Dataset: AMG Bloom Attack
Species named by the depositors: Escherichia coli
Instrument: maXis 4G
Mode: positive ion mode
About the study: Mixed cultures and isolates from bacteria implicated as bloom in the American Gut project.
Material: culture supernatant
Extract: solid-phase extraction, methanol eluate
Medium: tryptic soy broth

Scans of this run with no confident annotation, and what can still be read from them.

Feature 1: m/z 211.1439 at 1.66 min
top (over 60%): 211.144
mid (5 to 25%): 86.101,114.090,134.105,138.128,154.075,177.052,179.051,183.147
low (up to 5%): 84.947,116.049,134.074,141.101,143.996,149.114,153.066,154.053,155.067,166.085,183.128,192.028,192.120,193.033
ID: Tentative composition C11H19N2O2+.

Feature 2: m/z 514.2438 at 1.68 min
top (over 60%): 514.243 [precursor]
mid (5 to 25%): 158.091,167.081 [C8H11N2O2+],175.119 [C6H15N4O2+],255.145 [C11H19N4O3+]
low (up to 5%): 84.081 [C5H10N+],86.096 [C5H12N+],110.069,113.072 [C5H9N2O+],115.084,120.079 [C8H10N+],129.101,136.078 [C5H14NOS+],140.082 [C6H10N3O+],156.082 [C11H10N+],168.086,228.114,230.115,230.150 [C10H20N3O3+],244.130,289.097,299.090 [C10H15N6O3S+],317.099,317.168,360.688,369.189,495.207,511.285
ID: Ion C21H36N7O6S+, likely [M+H]+ of C21H35N7O6S; structure open. Confidence 0.78.
Candidates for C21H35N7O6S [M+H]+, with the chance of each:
CSCCC(NC(=O)C1CCC(=O)N1)C(=O)N1CCCC1C(=O)NC(CCCNC(=N)N)C(=O)O (in silico) 0.10
other 0.90

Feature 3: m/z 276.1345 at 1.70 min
top (over 60%): 120.081 [C8H10N+ loss of C6H8N2O3],231.114 [C13H15N2O2+ loss of CH3NO],259.108 [C14H15N2O3+ loss of NH3]
high (25 to 60%): 130.066 [C9H8N+ loss of C5H10N2O3]
mid (5 to 25%): 84.045 [C4H6NO+ loss of C10H12N2O2],121.085,131.067,186.090 [C12H12NO+ loss of C2H6N2O2],260.109,276.136 [precursor]
low (up to 5%): 83.022,91.055,103.053,129.105,156.083,159.091,175.111,185.099,188.071,203.118 [C12H15N2O+ loss of C2H3NO2],232.117,234.114,235.116,243.116,247.133,257.113,259.054,269.092
ID: Likely Cyclo(S-Phe-S-Gln), NC(=O)CCC1NC(=O)C(Cc2ccccc2)NC1=O or a close isomer (C14H17N3O3, [M+H]+). Class: Carboxylic acids and derivatives. Confidence 0.73.
Candidates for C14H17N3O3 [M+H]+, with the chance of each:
Cyclo(S-Phe-S-Gln), NC(=O)CCC1NC(=O)C(Cc2ccccc2)NC1=O 0.73
other 0.27

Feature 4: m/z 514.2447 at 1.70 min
top (over 60%): 514.243 [precursor]
mid (5 to 25%): 140.081 [C6H10N3O+],167.081 [C8H11N2O2+],255.147
low (up to 5%): 84.083,86.097 [C5H12N+],112.085,115.085,116.069,120.081 [C8H10N+],127.082,129.103 [C6H13N2O+],130.085,136.076 [C8H10NO+],158.089,168.082,169.134 [C9H17N2O+],171.116 [C13H15+],175.120,185.105,210.123 [C10H16N3O2+],212.138,213.119 [C5H17N4O5+],244.134,256.151,286.174,289.106,317.102
ID: Ion C21H36N7O6S+, likely [M+H]+ of C21H35N7O6S; structure open. Confidence 0.79.
Candidates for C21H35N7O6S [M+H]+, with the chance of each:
CSCCC(NC(=O)C1CCC(=O)N1)C(=O)N1CCCC1C(=O)NC(CCCNC(=N)N)C(=O)O (in silico) 0.10
other 0.90

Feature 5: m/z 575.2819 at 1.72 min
top (over 60%): 575.280 [precursor]
high (25 to 60%): 120.081 [C8H10N+],217.134 [C13H17N2O+],245.128 [C14H17N2O2+],331.162,428.214
mid (5 to 25%): 126.054,129.104 [C6H13N2O+],198.120,212.136 [C5H18N5O4+],217.079,226.122 [C15H16NO+],234.106,244.133 [C15H18NO2+],246.132,276.137 [C19H18NO+],302.148,314.140,332.158,342.183,429.219,470.236,513.277 [C26H37N6O5+ loss of CH2O3],572.249
low (up to 5%): 115.086 [C5H11N2O+],195.112 [C10H15N2O2+],216.101 [C13H14NO2+],314.168
ID: Likely NC(=O)CCC(NC(=O)C1CCCN1C(=O)C1CCCN1C(=O)C(N)Cc1ccccc1)C(=O)NC(CO)C(=O)O or a close isomer (C27H38N6O8, [M+H]+). Class: Polypeptides. Confidence 0.74.
Candidates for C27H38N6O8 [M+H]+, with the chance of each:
NC(=O)CCC(NC(=O)C1CCCN1C(=O)C1CCCN1C(=O)C(N)Cc1ccccc1)C(=O)NC(CO)C(=O)O 0.74
other 0.26

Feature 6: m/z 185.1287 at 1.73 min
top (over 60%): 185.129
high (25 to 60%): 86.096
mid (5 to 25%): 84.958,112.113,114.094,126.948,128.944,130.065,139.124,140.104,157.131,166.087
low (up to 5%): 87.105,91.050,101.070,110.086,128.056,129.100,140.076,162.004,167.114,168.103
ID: Ion formula C9H17N2O2+; adduct and structure open.

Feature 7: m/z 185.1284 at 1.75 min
top (over 60%): 185.129 [precursor]
mid (5 to 25%): 86.096 [C5H12N+ loss of C4H5NO2],112.113 [C7H14N+ loss of C2H3NO2],114.091 [C6H12NO+ loss of C3H5NO],115.096,140.105 [C8H14NO+ loss of CH3NO],141.110,157.135 [C8H17N2O+ loss of CO]
low (up to 5%): 79.046,87.102,91.054 [C7H7+ loss of C2H10N2O2],98.059 [C5H8NO+ loss of C4H9NO],98.986,101.077,114.048,117.054,121.102,125.050,128.001,128.058,143.960,146.967,160.977,167.048,167.069,170.057,173.077,182.052
ID: Ion C9H17N2O2+, likely [M+H]+ of C9H16N2O2; structure open. Class: Carboxylic acids and derivatives. Confidence 0.80.
Candidates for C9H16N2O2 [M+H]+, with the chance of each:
3-methyl-6-(2-methylpropyl)piperazine-2,5-dione, CC(C)CC1NC(=O)C(C)NC1=O 0.29
3-[(2S)-Butan-2-yl]-6-methylpiperazine-2,5-dione, CCC(C)C1NC(=O)C(C)NC1=O 0.11
1-methyl-3-(2-methylpropyl)piperazine-2,5-dione, CC(C)CC1NC(=O)CN(C)C1=O 0.04
other 0.56

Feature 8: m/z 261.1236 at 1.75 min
top (over 60%): 136.076 [C8H10NO+ loss of C6H7NO2],261.123 [precursor]
high (25 to 60%): 107.049 [C7H7O+ loss of C7H10N2O2],120.081 [C8H10N+ loss of C6H7NO3]
mid (5 to 25%): 84.081 [C5H10N+ loss of C9H7NO3],86.097 [C5H12N+ loss of C9H5NO3],93.063,98.059 [C5H8NO+ loss of C9H9NO2],116.069 [C5H10NO2+ loss of C9H7NO],126.055 [C6H8NO2+ loss of C8H9NO],147.041,147.088,147.113,154.070,155.080 [C7H11N2O2+ loss of C7H6O],157.134,188.068,219.109,233.131,244.164,245.087,245.184
low (up to 5%): 110.070,148.108,153.062,156.081,158.136,175.087 [C10H11N2O+ loss of C4H6O2]
ID: [M+H]+ of C14H16N2O3; a weak lead is cyclo(tyrosyl-prolyl), O=C1NC(Cc2ccc(O)cc2)C(=O)N2CCCC12 or something close to it. Class: Carboxylic acids and derivatives. Confidence 0.59.
Candidates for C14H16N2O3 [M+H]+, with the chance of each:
cyclo(tyrosyl-prolyl), O=C1NC(Cc2ccc(O)cc2)C(=O)N2CCCC12 0.34
other 0.66
